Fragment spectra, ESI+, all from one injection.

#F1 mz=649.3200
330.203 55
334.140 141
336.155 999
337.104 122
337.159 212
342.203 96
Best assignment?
Tentative composition C38H46N2NaO6+. RT 6.5 min.
Peak formulas, by exact mass: 330.203: C18H29NNaO3+; 334.140: C19H21NNaO3+; 336.155: C19H23NNaO3+; 337.104: C18H18NaO5+; 342.203: C19H29NNaO3+

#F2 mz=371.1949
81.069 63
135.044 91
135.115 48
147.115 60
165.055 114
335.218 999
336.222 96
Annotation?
Precursor loses HCl to 335.218. By mass alone: 81.069 C6H9+. No formula scored well. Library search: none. RT 5.8 min.

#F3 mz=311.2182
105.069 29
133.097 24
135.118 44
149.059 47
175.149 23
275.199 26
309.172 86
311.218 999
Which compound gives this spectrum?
Ion formula C16H32NaO4+; adduct and structure open. This ion alone may not settle the call. RT 5.3 min.

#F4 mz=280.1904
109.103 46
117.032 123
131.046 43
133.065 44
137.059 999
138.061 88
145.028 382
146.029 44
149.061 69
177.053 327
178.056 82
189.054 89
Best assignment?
Candidate ion formulas, none certain: C16H26NO3+ 0.58. Top candidate: [M+H]+ of C16H25NO3. If C16H26NO3+: fragments: 145.028 C9H5O2+, 137.059 C8H9O2+, 133.065 C9H9O+. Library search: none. RT 5.6 min.

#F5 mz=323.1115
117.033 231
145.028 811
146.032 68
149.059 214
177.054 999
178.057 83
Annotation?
Tentatively COc1cc(C=CC(=O)OC2C(C)OC(O)C(O)C2O)ccc1O or a related isomer (C16H20O8, [M+H-H2O]+). Class: Cinnamic acids and derivatives. RT 6.3 min.
Ranked candidates for C16H20O8 [M+H-H2O]+: COc1cc(C=CC(=O)OC2C(C)OC(O)C(O)C2O)ccc1O (23%); COc1cc(C=CC(=O)OC2C(O)C(C)OC(O)C2O)ccc1O (6%); COc1cc(C=CC(=O)OC2C(O)OC(C)C(O)C2O)ccc1O (6%); other (65%)
Peak formulas, by exact mass: 117.033: C8H5O+; 145.028: C9H5O2+ (loss of C7H14O5); 149.059: C9H9O2+ (loss of C7H10O5); 177.054: C10H9O3+ (loss of C6H10O4)

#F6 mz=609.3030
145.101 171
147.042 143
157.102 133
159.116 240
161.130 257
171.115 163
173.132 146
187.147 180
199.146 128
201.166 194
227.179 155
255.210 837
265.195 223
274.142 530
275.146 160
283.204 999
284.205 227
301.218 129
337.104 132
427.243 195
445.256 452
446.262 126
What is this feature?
By mass alone: 173.132 C13H17+, 159.116 C12H15+, 157.102 C12H13+, 145.101 C11H13+. No formula scored well. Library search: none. RT 5.9 min.

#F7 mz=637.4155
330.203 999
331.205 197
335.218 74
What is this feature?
Tentative composition C36H58N2NaO6+. RT 6.5 min.
Peak formulas, by exact mass: 330.203: C18H29NNaO3+

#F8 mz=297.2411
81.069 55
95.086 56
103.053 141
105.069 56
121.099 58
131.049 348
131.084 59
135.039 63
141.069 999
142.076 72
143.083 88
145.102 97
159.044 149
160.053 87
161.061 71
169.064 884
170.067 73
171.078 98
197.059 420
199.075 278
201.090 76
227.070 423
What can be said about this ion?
Ion formula C18H33O3+; adduct and structure open. A better scan would help confirm this. Some main peaks are unassigned, so the spectrum may be mixed. RT 6.3 min.

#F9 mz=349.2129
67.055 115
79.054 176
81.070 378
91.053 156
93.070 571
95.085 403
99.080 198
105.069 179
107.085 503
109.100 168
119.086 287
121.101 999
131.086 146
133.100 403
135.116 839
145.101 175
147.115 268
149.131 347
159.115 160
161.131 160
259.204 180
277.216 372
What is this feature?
By mass alone: 161.131 C12H17+, 159.115 C12H15+, 149.131 C11H17+, 145.101 C11H13+, 135.116 C10H15+, 133.100 C10H13+, 131.086 C10H11+, 121.101 C9H13+, 119.086 C9H11+, 107.085 C8H11+, 105.069 C8H9+, 95.085 C7H11+, 93.070 C7H9+, 81.070 C6H9+, 79.054 C6H7+. No formula scored well. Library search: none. RT 5.8 min.

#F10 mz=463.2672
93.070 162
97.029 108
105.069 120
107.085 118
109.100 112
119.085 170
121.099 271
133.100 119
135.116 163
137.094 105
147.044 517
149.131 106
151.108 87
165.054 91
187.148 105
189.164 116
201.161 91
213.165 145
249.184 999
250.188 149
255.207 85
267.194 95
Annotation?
By mass alone: 149.131 C11H17+, 135.116 C10H15+, 119.085 C9H11+, 107.085 C8H11+, 97.029 C5H5O2+, 93.070 C7H9+. No formula scored well. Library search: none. RT 6.4 min.

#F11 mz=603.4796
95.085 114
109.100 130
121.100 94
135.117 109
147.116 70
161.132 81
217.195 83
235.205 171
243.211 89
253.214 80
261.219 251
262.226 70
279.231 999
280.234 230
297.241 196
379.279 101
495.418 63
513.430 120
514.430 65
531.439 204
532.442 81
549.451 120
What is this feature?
Likely formula C34H66O8 ([M+H]+, ion C34H67O8+). RT 7.2 min.
Peak formulas, by exact mass: 95.085: C7H11+; 109.100: C8H13+; 135.117: C10H15+; 147.116: C11H15+; 161.132: C12H17+; 217.195: C16H25+; 235.205: C16H27O+; 243.211: C18H27+; 261.219: C18H29O+; 279.231: C18H31O2+; 297.241: C18H33O3+; 513.430: C34H57O3+ (loss of H10O5); 531.439: C34H59O4+ (loss of H8O4); 549.451: C34H61O5+ (loss of 3 H2O)

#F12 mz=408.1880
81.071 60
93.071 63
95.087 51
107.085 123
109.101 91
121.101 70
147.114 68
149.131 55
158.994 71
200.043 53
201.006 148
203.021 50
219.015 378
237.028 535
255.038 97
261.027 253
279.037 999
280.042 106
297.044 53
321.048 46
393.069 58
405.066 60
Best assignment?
By mass alone: 149.131 C11H17+, 121.101 C9H13+, 109.101 C8H13+, 107.085 C8H11+, 81.071 C6H9+. No formula scored well. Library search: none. RT 5.4 min.

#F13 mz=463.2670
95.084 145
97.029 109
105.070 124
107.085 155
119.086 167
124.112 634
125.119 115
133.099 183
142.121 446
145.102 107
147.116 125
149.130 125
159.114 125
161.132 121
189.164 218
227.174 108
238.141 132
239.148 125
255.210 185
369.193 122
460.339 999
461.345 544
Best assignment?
By mass alone: 161.132 C12H17+, 147.116 C11H15+, 145.102 C11H13+, 124.112 C8H14N+, 119.086 C9H11+, 107.085 C8H11+, 105.070 C8H9+. No formula scored well. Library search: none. RT 5.4 min.

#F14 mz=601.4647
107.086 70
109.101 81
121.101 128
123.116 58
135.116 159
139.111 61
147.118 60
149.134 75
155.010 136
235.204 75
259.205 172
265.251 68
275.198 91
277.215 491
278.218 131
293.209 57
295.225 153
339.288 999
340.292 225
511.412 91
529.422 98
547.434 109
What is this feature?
Likely formula C34H64O8 ([M+H]+, ion C34H65O8+). RT 7.0 min.
Peak formulas, by exact mass: 107.086: C8H11+; 109.101: C8H13+; 121.101: C9H13+; 123.116: C9H15+; 135.116: C10H15+; 139.111: C9H15O+; 235.204: C16H27O+; 259.205: C18H27O+; 265.251: C18H33O+; 275.198: C18H27O2+; 277.215: C18H29O2+; 293.209: C18H29O3+; 295.225: C18H31O3+; 339.288: C21H39O3+; 511.412: C34H55O3+ (loss of H10O5); 529.422: C34H57O4+ (loss of H8O4); 547.434: C34H59O5+ (loss of 3 H2O)

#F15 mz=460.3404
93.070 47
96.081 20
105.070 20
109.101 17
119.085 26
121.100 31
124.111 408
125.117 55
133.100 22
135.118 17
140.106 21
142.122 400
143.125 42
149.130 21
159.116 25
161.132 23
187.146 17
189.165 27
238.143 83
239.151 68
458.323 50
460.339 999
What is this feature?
Tentative composition C28H46NO4+. RT 5.4 min.
Peak formulas, by exact mass: 93.070: C7H9+; 96.081: C6H10N+; 105.070: C8H9+; 109.101: C8H13+; 119.085: C9H11+; 121.100: C9H13+; 124.111: C8H14N+; 133.100: C10H13+; 142.122: C8H16NO+; 159.116: C12H15+; 161.132: C12H17+; 238.143: C13H20NO3+; 239.151: C13H21NO3+•; 460.339: precursor

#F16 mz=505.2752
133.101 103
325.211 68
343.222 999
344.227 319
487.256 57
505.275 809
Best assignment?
Tentative composition C26H42NaO8+. A better scan would help confirm this. RT 6.0 min.
Peak formulas, by exact mass: 133.101: C10H13+; 343.222: C20H32NaO3+ (loss of C6H10O5); 505.275: precursor

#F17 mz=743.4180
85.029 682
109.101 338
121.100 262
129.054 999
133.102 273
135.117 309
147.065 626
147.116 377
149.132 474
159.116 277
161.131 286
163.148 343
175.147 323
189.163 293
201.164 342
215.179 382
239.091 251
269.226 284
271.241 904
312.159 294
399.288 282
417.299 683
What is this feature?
Likely formula C38H62O14 ([M+H]+, ion C38H63O14+). Class: Prenol lipids. RT 6.6 min.
Peak formulas, by exact mass: 85.029: C4H5O2+; 109.101: C8H13+; 121.100: C9H13+; 129.054: C6H9O3+; 135.117: C10H15+; 147.065: C6H11O4+; 147.116: C11H15+; 149.132: C11H17+; 159.116: C12H15+; 161.131: C12H17+; 163.148: C12H19+; 175.147: C13H19+; 189.163: C14H21+; 201.164: C15H21+; 215.179: C16H23+; 239.091: C12H15O5+; 269.226: C20H29+; 271.241: C20H31+; 399.288: C26H39O3+; 417.299: C26H41O4+

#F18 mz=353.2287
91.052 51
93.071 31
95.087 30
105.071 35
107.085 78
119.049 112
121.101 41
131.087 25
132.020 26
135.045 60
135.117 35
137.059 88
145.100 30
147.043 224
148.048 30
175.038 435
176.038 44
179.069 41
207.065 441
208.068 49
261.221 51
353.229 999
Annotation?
Ion formula C18H34NaO5+; adduct and structure open. This ion alone may not settle the call. RT 6.2 min.

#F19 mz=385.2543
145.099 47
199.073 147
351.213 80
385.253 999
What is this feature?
A weak lead: MG 16:0;O2, C19H38O6, [M+Na]+. This ion alone may not settle the call. RT 5.1 min.

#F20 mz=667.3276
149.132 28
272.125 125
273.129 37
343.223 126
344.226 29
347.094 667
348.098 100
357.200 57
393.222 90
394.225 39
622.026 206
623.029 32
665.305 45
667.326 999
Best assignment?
Tentative composition C32H52NaO13+. RT 5.6 min.
Peak formulas, by exact mass: 149.132: C11H17+; 272.125: C13H20O6+•; 343.223: C20H32NaO3+; 347.094: C12H20NaO10+; 393.222: C20H34NaO6+; 667.326: precursor

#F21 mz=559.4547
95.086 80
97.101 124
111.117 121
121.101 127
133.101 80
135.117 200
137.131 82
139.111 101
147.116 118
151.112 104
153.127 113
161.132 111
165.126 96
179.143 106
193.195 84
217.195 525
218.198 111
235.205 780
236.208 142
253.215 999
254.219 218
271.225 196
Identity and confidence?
Tentative composition C32H63O7+. RT 7.2 min.
Ranked candidates for C32H62O7 [M+H]+: O=C(O)CCCCCCCCC(O)CCCCCCOC(=O)CCCCCCCCC(O)CCCCCCO (7%); O=C(O)CCCCCCCCC(CCCCCCO)OC(=O)CCCCCCCCC(O)CCCCCCO (6%); other (87%)
Peak formulas, by exact mass: 95.086: C7H11+; 97.101: C7H13+; 111.117: C8H15+; 121.101: C9H13+; 133.101: C10H13+; 135.117: C10H15+; 139.111: C9H15O+; 147.116: C11H15+; 151.112: C10H15O+; 153.127: C10H17O+; 161.132: C12H17+; 165.126: C11H17O+; 179.143: C12H19O+; 193.195: C14H25+; 217.195: C16H25+; 235.205: C16H27O+; 253.215: C16H29O2+; 271.225: C16H31O3+

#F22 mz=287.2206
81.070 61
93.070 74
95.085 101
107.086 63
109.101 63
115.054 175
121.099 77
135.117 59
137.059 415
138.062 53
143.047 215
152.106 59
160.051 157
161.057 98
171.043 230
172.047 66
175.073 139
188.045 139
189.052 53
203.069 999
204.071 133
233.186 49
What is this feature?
Ion formula C16H31O4+; adduct and structure open. Some main peaks are unassigned, so the spectrum may be mixed. RT 5.5 min.

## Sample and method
Source given for the study: food metagenome
MS platform: maXis
Sample: food category: food_source_plant; method: C18 reverse phase UHPLC, ESI positive, Bruker maXis impact HD; material: Hot_pepper_sauce; setting: solid material, frozen; extract: ethanol-water (19:1)
Project: GFOP - Food - Beverage - Data set 1
